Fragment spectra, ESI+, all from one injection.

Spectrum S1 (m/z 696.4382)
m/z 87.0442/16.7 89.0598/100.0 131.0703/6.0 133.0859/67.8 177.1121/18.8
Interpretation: Likely HO-PEG15-OH, OCCOCCOCCOCCOCCOCCOCCOCCOCCOCCOCCOCCOCCOCCOCCO (C30H62O16, [M+NH4]+). Likely class: Organooxygen compounds. It comes off at 4.9 min.
Fragment ions: 87.0442 C4H7O2+; 89.0598 C4H9O2+; 131.0703 C6H11O3+; 133.0859 C6H13O3+; 177.1121 C8H17O4+
Possible structures for C30H62O16 [M+NH4]+ (probability): HO-PEG15-OH, OCCOCCOCCOCCOCCOCCOCCOCCOCCOCCOCCOCCOCCOCCOCCO, p=89%; none of these, p=11%

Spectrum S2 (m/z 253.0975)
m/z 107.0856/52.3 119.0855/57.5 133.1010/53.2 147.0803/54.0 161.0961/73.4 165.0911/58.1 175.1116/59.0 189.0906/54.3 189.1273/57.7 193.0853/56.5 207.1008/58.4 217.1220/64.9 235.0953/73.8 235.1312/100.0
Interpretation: Ion formula C15H13N2O2+; adduct and structure open. A better scan would help confirm this. It comes off at 4.9 min.

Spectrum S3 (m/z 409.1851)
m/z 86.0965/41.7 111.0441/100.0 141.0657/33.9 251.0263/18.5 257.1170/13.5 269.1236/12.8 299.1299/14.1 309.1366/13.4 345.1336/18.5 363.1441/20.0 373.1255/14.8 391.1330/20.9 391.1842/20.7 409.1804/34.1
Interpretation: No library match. Formula: undetermined. Losses from the precursor: C2H6O to 363.1441. Small ions: 141.0657 C6H9N2O2+, 111.0441 C6H7O2+, 86.0965 C5H12N+. Possible markers: 86.0965 (leucine or isoleucine immonium). It comes off at 4.9 min.

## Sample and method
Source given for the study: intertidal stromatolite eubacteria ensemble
Acquired on: Q Exactive
Material: pool water (dissolved organic matter)
Setting: stromatolite barrage pool
Site: S10
Method: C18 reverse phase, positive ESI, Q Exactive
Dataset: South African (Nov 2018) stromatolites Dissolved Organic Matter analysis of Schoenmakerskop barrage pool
